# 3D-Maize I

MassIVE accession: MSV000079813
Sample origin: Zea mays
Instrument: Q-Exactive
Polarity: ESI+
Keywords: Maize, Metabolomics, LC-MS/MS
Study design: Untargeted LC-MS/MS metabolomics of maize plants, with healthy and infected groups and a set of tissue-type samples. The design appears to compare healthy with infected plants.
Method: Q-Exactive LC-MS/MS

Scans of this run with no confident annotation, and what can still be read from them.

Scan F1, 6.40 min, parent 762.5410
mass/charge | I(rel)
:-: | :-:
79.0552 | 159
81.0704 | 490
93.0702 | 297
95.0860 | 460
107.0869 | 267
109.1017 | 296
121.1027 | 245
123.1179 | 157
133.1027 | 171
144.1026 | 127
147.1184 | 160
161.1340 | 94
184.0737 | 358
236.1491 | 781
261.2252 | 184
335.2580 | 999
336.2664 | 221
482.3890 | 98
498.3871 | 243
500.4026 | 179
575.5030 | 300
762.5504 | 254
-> By mass alone: 144.1026 C7H14NO2+, 123.1179 C9H15+, 109.1017 C8H13+, 95.0860 C7H11+, 93.0702 C7H9+, 81.0704 C6H9+, 79.0552 C6H7+.

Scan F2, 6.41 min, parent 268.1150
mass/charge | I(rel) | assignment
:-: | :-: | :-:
81.0711 | 29 | 
86.0609 | 27 | 
87.0446 | 472 | C4H7O2+
88.0485 | 21 | 
95.0866 | 57 | C7H11+
98.9857 | 119 | 
101.0601 | 577 | C5H9O2+
102.0646 | 28 | 
109.1022 | 22 | 
121.1024 | 24 | 
165.0098 | 24 | 
172.0967 | 685 | C8H14NO3+
173.1028 | 89 | 
186.1125 | 999 | C9H16NO3+
186.2220 | 116 | 
187.1006 | 24 | 
187.1155 | 114 | 
194.0811 | 34 | 
200.1297 | 23 | 
208.0962 | 31 | 
251.2028 | 25 | 
-> C11H19NNaO5+; most likely C11H19NO5 as [M+Na]+. No structure assigned. This ion alone may not settle the call. (p = 0.84)

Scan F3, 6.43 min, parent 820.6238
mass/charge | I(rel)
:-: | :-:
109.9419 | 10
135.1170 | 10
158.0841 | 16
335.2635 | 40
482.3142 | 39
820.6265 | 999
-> Ion formula probably C48H87NO7P+. This scan alone may not settle the call.

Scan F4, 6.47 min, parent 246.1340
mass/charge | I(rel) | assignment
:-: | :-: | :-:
87.0446 | 999 | C4H7O2+
88.0487 | 31 | 
101.0601 | 533 | C5H9O2+
110.0724 | 29 | 
114.0923 | 48 | C6H12NO+
124.0884 | 91 | 
130.0881 | 34 | 
137.0840 | 108 | C8H11NO+•
161.0821 | 226 | C7H13O4+
163.1001 | 30 | 
172.0967 | 535 | C8H14NO3+
173.1025 | 44 | 
179.0955 | 146 | C10H13NO2+•
186.1153 | 391 | 
187.1175 | 41 | 
188.0949 | 35 | 
200.1303 | 24 | 
202.1113 | 28 | 
204.1269 | 24 | 
213.9374 | 22 | 
220.1213 | 72 | 
246.1359 | 72 | C11H20NO5+ (precursor)
-> C11H20NO5+; most likely C11H19NO5 as [M+H]+. No structure assigned. Likely class: Carboxylic acids and derivatives. (p = 0.89).
Possible structures for C11H19NO5 [M+H]+ (probability): CCC(=O)OCCN(CCOC(C)=O)C(C)=O (in silico) (14%); CCC(=O)N(CCOC(C)=O)CCOC(C)=O (in silico) (5%); not listed (81%)

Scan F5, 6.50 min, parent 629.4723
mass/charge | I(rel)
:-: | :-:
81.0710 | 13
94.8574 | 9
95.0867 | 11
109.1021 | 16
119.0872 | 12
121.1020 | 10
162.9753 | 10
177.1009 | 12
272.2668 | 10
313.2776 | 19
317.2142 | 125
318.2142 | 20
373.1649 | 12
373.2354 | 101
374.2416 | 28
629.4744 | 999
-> Ion formula probably C37H66NaO6+. This scan alone may not settle the call.

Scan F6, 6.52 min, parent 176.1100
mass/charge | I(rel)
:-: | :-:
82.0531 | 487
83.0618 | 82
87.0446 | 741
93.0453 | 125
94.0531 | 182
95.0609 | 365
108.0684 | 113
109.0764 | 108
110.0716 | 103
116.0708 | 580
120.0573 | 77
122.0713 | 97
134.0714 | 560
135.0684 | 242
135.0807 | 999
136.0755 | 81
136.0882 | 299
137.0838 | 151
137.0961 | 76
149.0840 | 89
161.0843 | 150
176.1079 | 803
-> Ion formula probably C11H14NO+.

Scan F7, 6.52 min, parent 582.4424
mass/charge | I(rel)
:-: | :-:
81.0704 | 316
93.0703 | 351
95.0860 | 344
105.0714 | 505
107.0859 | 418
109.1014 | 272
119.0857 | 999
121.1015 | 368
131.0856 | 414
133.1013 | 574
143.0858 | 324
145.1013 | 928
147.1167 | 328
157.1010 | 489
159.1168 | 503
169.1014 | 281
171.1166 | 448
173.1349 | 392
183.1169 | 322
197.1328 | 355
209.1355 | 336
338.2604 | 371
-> By mass alone: 171.1166 C13H15+, 169.1014 C13H13+, 159.1168 C12H15+, 157.1010 C12H13+, 147.1167 C11H15+, 145.1013 C11H13+, 143.0858 C11H11+, 133.1013 C10H13+, 131.0856 C10H11+, 121.1015 C9H13+, 119.0857 C9H11+, 109.1014 C8H13+, 107.0859 C8H11+, 95.0860 C7H11+, 93.0703 C7H9+, 81.0704 C6H9+.

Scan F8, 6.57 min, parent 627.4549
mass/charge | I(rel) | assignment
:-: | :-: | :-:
81.0708 | 46 | C6H9+
85.1025 | 53 | 
95.0867 | 69 | C7H11+
97.1018 | 43 | C7H13+
107.0869 | 59 | 
107.8572 | 35 | 
133.1030 | 43 | 
163.0975 | 33 | 
191.1058 | 57 | C10H16NaO2+
313.2796 | 175 | 
315.1928 | 999 | C18H28NaO3+
316.2013 | 222 | C18H29NaO3+•
317.2129 | 180 | C20H29O3+
327.3413 | 42 | 
349.1660 | 49 | 
349.1979 | 253 | C18H30NaO5+
350.2058 | 62 | 
355.0726 | 38 | 
371.2183 | 520 | C21H32NaO4+
372.2281 | 74 | 
501.3974 | 61 | C32H53O4+
-> Ion formula probably C37H64NaO6+.

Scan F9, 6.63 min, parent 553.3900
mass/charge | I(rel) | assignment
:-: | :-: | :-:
263.1979 | 48 | C15H28NaO2+
313.1804 | 999 | C15H30NaO3S+
314.1836 | 206 | 
315.1771 | 41 | 
553.3895 | 491 | C30H58NaO5S+ (precursor)
-> C30H58NaO5S+; most likely C30H58O5S as [M+Na]+. No structure assigned. (p = 0.71).
Possible structures for C30H58O5S [M+Na]+ (probability): Didodecyl 3,3'-sulphinylbispropionate, CCCCCCCCCCCCOC(=O)CC[S+]([O-])CCC(=O)OCCCCCCCCCCCC (37%); not listed (63%)

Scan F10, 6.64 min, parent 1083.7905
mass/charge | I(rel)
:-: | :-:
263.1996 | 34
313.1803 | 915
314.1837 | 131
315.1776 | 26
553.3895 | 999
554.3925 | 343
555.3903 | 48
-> Ion formula probably C60H116NaO10S2+. This ion alone may not settle the call. Much of the strong signal is not assigned to this ion.

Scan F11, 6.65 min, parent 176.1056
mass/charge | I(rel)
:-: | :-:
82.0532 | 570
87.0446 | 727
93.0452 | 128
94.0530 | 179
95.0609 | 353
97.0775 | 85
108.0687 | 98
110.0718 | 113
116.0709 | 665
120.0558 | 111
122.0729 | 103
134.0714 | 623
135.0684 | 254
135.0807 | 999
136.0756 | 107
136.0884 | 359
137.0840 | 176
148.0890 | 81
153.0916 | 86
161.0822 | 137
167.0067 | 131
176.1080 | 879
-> Ion formula probably C11H14NO+.

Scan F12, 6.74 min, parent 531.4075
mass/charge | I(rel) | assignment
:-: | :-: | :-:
77.0068 | 64 | 
83.0869 | 26 | 
85.1019 | 122 | C6H13+
90.9782 | 63 | 
97.1027 | 58 | 
105.0009 | 999 | C3H5O2S+
111.1184 | 71 | 
123.0129 | 82 | 
158.9660 | 30 | 
226.9538 | 21 | 
345.2129 | 46 | 
447.3523 | 29 | 
-> [M+H]+ of C30H58O5S; probably CCCCCCCCCCCCOC(=O)CCSCCC(=O)OCCCCCCC(O)CCCCC or a near isomer. This scan alone may not settle the call. (p = 0.83).
Possible structures for C30H58O5S [M+H]+ (probability): Didodecyl 3,3'-sulphinylbispropionate, CCCCCCCCCCCCOC(=O)CC[S+]([O-])CCC(=O)OCCCCCCCCCCCC (18%); CCCCCCCCCCCCOC(=O)CCSCC(O)C(=O)OCCCCCCCCCCCC (6%); CCCCCCCCCCCCOC(=O)CCSCCC(=O)OCCCCCCCCCCCCO (in silico) (5%); CCCCCCCCCCCCOC(=O)CCSCCC(=O)OCCCCCCC(O)CCCCC (5%); not listed (66%)

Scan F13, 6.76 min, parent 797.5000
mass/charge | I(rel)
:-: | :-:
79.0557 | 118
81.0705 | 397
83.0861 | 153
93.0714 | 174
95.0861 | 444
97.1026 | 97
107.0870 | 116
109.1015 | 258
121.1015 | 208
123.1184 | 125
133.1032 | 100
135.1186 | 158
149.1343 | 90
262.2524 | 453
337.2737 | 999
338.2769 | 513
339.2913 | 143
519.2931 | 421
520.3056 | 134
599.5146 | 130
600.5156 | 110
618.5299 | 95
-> By mass alone: 121.1015 C9H13+, 109.1015 C8H13+, 95.0861 C7H11+, 83.0861 C6H11+, 81.0705 C6H9+.

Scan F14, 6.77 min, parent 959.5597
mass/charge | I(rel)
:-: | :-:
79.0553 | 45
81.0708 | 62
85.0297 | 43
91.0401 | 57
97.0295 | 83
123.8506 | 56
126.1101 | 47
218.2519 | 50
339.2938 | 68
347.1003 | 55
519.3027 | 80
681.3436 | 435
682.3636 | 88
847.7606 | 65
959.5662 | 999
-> By mass alone: 97.0295 C5H5O2+, 81.0708 C6H9+.

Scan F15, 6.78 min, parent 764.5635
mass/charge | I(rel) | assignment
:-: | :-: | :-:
195.0030 | 46 | 
236.1532 | 15 | 
348.2941 | 13 | 
482.3103 | 28 | 
483.3206 | 15 | C26H45NO7+•
575.5127 | 10 | 
593.4666 | 5 | 
602.5196 | 5 | 
764.5640 | 999 | C42H79NNaO9+ (precursor)
-> Ion formula probably C42H79NNaO9+. This scan alone may not settle the call. (p = 0.80)
